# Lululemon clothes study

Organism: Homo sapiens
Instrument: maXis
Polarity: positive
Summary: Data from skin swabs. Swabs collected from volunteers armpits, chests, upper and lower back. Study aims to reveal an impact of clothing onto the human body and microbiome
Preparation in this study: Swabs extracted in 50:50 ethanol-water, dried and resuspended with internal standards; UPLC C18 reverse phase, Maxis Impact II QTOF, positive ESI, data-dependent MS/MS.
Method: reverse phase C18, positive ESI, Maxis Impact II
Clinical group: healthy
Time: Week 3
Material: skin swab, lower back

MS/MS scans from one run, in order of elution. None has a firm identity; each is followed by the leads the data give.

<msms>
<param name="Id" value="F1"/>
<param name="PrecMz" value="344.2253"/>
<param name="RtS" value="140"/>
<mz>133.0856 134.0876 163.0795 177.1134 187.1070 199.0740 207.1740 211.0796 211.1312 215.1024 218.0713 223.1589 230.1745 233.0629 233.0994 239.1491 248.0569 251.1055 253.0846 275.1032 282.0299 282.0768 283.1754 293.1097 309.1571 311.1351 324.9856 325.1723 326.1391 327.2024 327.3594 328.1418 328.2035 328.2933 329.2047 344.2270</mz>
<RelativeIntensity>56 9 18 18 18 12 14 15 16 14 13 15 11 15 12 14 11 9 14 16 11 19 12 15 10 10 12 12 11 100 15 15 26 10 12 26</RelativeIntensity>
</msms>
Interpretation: Ion formula probably C14H34NO8+. This scan alone may not settle the call. Some main peaks are unassigned, so the spectrum may be mixed.

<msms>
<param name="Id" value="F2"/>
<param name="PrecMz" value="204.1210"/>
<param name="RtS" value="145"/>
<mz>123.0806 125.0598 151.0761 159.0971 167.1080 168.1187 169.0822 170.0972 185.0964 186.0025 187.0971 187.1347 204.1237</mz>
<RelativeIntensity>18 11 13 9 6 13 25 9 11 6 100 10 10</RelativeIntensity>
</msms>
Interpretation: C9H18NO4+; most likely C9H14O4 as [M+NH4]+. No structure assigned. This scan alone may not settle the call.
Peak assignments: m/z 123.0806 C8H11O+ | m/z 125.0598 C7H9O2+ | m/z 151.0761 C9H11O2+ | m/z 187.0971 C9H15O4+ | m/z 204.1237 precursor
Chance of each structure for C9H14O4 [M+NH4]+: 5-(2-Methylpropyl)tetrahydro-2-oxo-3-furancarboxylic acid, CC(C)CC1CC(C(=O)O)C(=O)O1 0.11 | 5-Butyltetrahydro-2-oxo-3-furancarboxylic acid, CCCCC1CC(C(=O)O)C(=O)O1 0.04 | 3-(Carboxymethyl)-2,2-dimethylcyclobutanecarboxylic acid, CC1(C)C(CC(=O)O)CC1C(=O)O 0.03 | 4-butyl-5-oxooxolane-2-carboxylic acid, CCCCC1CC(C(=O)O)OC1=O 0.03 | other 0.79

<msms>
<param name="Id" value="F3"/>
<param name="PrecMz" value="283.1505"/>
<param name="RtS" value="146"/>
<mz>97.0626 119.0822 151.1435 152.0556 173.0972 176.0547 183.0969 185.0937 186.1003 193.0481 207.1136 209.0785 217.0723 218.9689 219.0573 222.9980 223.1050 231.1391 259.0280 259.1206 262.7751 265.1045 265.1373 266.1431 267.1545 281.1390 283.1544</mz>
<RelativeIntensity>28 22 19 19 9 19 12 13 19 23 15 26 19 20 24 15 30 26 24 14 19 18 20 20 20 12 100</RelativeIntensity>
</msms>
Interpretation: Ion formula probably C15H23O5+. This scan alone may not settle the call. Some main peaks are unassigned, so the spectrum may be mixed.

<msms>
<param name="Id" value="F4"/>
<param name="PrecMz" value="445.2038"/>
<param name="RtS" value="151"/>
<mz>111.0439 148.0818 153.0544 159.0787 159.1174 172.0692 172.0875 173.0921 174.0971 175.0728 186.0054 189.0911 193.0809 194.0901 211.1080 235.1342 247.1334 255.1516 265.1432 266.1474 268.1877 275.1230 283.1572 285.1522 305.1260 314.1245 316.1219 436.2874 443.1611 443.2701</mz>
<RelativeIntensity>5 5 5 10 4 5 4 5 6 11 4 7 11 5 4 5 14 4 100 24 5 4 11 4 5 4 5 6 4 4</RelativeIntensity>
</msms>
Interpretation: Likely dihydrophaseic acid 4-O-glucoside, CC(C=CC1(O)C2(C)COC1(C)CC(OC1OC(CO)C(O)C(O)C1O)C2)=CC(=O)O or a close isomer (C21H32O10, [M+H]+).
Peak assignments: m/z 111.0439 C6H7O2+ | m/z 153.0544 C8H9O3+ | m/z 159.0787 C11H11O+ | m/z 159.1174 C12H15+ | m/z 189.0911 C12H13O2+ | m/z 235.1342 C14H19O3+ | m/z 247.1334 C15H19O3+ | m/z 265.1432 C15H21O4+ | m/z 283.1572 C15H23O5+ | m/z 285.1522 C11H25O8+ | m/z 305.1260 C13H21O8+
Chance of each structure for C21H32O10 [M+H]+: dihydrophaseic acid 4-O-glucoside, CC(C=CC1(O)C2(C)COC1(C)CC(OC1OC(CO)C(O)C(O)C1O)C2)=CC(=O)O 0.79 | other 0.21

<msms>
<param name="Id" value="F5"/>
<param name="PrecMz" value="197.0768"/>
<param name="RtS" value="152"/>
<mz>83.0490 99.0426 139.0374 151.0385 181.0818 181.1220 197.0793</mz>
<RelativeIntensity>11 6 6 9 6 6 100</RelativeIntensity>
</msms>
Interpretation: Ion formula probably C8H14NaO4+. This scan alone may not settle the call.
Peak assignments: m/z 83.0490 C5H7O+ | m/z 151.0385 C6H8NaO3+ | m/z 197.0793 precursor

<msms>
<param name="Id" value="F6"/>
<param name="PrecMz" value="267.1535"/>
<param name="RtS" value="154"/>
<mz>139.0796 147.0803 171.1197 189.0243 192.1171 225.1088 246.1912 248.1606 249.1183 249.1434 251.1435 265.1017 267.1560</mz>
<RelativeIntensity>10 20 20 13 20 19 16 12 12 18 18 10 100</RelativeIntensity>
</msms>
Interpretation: Ion formula probably C13H24NaO4+. This scan alone may not settle the call.

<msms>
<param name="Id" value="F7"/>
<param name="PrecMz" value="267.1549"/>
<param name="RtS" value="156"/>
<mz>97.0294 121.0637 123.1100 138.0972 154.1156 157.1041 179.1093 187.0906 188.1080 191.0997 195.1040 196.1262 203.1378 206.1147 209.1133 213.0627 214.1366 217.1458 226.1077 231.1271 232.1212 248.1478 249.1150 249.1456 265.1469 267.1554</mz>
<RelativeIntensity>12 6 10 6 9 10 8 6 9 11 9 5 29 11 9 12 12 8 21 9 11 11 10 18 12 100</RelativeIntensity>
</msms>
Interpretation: Ion formula probably C13H24NaO4+. This scan alone may not settle the call.

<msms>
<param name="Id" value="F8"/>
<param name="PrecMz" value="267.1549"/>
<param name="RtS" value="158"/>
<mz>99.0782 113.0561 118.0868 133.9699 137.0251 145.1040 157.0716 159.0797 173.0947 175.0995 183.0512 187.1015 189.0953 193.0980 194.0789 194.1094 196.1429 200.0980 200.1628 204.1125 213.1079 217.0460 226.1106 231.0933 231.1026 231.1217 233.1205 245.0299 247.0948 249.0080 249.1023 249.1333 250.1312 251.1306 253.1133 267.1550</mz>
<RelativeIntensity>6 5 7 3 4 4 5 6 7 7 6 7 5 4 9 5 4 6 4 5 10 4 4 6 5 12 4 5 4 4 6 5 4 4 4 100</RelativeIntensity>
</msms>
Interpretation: Ion formula probably C13H24NaO4+. This scan alone may not settle the call.

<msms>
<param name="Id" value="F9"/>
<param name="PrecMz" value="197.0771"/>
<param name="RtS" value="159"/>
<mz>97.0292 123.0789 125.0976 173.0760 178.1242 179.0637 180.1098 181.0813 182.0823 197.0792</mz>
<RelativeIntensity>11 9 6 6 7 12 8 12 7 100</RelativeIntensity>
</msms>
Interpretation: Composition C8H14NaO4+; not identified further. This ion alone may not settle the call.

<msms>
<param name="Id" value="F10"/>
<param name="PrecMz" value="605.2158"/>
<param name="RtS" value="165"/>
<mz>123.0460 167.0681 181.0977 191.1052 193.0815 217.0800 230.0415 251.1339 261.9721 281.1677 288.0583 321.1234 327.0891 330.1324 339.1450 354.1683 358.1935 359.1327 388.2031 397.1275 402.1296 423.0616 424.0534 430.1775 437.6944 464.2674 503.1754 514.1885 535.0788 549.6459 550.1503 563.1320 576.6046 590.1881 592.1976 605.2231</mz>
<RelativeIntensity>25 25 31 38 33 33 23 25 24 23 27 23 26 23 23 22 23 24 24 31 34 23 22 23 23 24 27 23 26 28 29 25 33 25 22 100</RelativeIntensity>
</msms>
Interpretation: Tentatively Lyoniresinol 9'-glucoside, COc1cc(C2c3c(cc(OC)c(O)c3OC)CC(CO)C2COC2OC(CO)C(O)C(O)C2O)cc(OC)c1O or a related isomer (C28H38O13, [M+Na]+). This scan alone may not settle the call.
Peak assignments: m/z 123.0460 C7H7O2+ | m/z 167.0681 C7H12NaO3+ | m/z 193.0815 C9H14NaO3+ | m/z 605.2231 precursor
Chance of each structure for C28H38O13 [M+Na]+: Lyoniresinol 9'-glucoside, COc1cc(C2c3c(cc(OC)c(O)c3OC)CC(CO)C2COC2OC(CO)C(O)C(O)C2O)cc(OC)c1O 0.53 | other 0.47

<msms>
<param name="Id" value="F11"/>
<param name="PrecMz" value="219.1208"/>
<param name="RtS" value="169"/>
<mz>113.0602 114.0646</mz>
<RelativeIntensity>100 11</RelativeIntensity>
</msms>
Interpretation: C10H19O5+; most likely C10H18O5 as [M+H]+. No structure assigned. This scan alone may not settle the call.
Peak assignments: m/z 113.0602 C6H9O2+

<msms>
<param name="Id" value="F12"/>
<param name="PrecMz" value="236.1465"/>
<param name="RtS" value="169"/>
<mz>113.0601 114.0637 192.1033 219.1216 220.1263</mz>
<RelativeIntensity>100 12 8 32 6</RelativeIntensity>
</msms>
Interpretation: Ion formula probably C10H22NO5+.
Peak assignments: m/z 113.0601 C6H9O2+ | m/z 219.1216 C10H19O5+

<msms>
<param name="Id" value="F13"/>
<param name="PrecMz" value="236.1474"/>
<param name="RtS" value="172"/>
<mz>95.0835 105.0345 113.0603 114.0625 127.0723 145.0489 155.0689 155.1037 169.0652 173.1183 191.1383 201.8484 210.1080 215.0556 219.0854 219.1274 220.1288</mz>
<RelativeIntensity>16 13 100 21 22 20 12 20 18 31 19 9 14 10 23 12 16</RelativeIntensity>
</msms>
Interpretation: Ion formula probably C10H22NO5+. This scan alone may not settle the call. Some main peaks are unassigned, so the spectrum may be mixed.

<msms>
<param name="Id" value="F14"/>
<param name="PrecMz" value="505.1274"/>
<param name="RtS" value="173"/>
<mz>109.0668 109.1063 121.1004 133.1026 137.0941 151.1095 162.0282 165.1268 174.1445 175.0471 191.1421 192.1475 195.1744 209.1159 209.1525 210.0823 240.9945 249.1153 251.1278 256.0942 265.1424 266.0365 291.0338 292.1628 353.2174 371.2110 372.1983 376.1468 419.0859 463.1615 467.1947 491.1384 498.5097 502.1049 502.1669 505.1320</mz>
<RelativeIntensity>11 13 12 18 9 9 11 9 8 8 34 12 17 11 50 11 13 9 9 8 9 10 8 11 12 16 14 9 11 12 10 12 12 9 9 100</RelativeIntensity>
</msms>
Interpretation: Ion formula probably C22H26NaO12+. This ion alone may not settle the call.

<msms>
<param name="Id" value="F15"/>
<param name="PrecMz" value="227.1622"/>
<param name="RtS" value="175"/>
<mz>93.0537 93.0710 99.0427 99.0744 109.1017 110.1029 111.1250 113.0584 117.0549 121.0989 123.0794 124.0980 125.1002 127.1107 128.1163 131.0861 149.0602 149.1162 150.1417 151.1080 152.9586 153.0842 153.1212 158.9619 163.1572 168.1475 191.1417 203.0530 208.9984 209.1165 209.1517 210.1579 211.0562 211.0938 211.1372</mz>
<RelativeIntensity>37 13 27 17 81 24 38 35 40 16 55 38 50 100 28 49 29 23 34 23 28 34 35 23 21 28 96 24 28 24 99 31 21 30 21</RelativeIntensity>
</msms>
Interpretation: Ion formula probably C13H23O3+.
Peak assignments: m/z 93.0537 C3H9O3+ | m/z 93.0710 C7H9+ | m/z 99.0427 C5H7O2+ | m/z 109.1017 C8H13+ | m/z 113.0584 C6H9O2+ | m/z 117.0549 C5H9O3+ | m/z 123.0794 C8H11O+ | m/z 127.1107 C8H15O+ | m/z 131.0861 C10H11+ | m/z 149.1162 C7H17O3+ | m/z 191.1417 C13H19O+ | m/z 209.1517 C13H21O2+

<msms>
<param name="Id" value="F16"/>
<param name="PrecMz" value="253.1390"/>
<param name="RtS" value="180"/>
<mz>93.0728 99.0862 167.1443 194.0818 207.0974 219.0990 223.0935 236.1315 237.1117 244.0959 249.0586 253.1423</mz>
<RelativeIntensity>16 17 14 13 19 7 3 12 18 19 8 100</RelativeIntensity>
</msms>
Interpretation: Ion formula probably C12H22NaO4+. This scan alone may not settle the call.
